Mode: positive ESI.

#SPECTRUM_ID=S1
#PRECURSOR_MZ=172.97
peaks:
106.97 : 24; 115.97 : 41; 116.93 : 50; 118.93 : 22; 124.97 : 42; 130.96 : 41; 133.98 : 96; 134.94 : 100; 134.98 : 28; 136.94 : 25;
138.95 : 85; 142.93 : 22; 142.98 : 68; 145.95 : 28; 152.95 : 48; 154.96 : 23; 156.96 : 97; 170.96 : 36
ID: Reads as inorganic or metal-containing ion. This scan alone may not settle the call. Confidence 0.76. RT 1.6 min.

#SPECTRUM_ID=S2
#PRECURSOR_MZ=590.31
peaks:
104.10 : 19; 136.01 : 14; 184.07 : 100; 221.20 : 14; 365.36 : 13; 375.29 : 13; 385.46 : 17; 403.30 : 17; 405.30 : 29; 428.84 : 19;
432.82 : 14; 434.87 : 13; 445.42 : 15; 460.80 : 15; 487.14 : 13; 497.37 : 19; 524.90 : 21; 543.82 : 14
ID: Ion formula probably C28H49NO10P+. RT 5.2 min.

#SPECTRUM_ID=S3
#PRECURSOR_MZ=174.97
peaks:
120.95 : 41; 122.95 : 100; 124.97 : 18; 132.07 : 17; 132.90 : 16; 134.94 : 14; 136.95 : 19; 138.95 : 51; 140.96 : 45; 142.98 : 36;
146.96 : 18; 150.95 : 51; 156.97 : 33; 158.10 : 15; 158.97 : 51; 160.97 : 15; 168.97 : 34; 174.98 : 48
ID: Reads as inorganic or metal-containing ion. Confidence 0.80. RT 5.1 min.

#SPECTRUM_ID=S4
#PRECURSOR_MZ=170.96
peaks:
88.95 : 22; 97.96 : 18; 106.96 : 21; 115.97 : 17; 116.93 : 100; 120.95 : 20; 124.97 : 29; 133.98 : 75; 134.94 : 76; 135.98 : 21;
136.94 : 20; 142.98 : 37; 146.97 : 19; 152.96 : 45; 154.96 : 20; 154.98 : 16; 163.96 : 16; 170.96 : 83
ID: Reads as inorganic or metal-containing ion. Confidence 0.80. RT 2.3 min.

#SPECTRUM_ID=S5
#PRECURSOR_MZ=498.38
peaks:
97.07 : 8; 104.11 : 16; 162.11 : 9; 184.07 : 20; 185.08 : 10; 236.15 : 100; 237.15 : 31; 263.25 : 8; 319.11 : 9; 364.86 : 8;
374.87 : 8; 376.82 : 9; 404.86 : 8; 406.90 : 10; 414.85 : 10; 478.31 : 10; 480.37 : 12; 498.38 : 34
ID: Ion formula probably C28H52NO6+. Confidence 0.59. RT 6.3 min.

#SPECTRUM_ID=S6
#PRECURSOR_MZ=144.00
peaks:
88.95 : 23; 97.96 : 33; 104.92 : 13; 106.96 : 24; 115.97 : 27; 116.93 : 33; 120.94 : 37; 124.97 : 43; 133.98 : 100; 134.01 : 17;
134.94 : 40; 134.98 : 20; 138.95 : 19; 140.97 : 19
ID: Reads as inorganic or metal-containing ion. Confidence 0.80. RT 1.7 min.

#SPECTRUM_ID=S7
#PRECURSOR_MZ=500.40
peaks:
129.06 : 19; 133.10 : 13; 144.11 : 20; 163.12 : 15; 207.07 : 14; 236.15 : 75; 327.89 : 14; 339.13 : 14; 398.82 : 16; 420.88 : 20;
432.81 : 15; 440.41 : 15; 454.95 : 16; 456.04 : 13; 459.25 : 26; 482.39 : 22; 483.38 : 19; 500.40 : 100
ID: Ion formula probably C28H54NO6+. RT 6.7 min.

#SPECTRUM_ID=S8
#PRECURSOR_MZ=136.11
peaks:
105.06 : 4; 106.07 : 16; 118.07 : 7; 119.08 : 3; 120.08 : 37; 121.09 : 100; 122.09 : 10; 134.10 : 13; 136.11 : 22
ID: Composition C9H14N+; not identified further. This scan alone may not settle the call. Confidence 0.96. RT 10.5 min.

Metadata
Species: Acropora yongei
Acquired on: maXis
Extract: 70% methanol
Material: coral tissue extract
Method: C18 UPLC, positive ESI, maXis Q-TOF
Project: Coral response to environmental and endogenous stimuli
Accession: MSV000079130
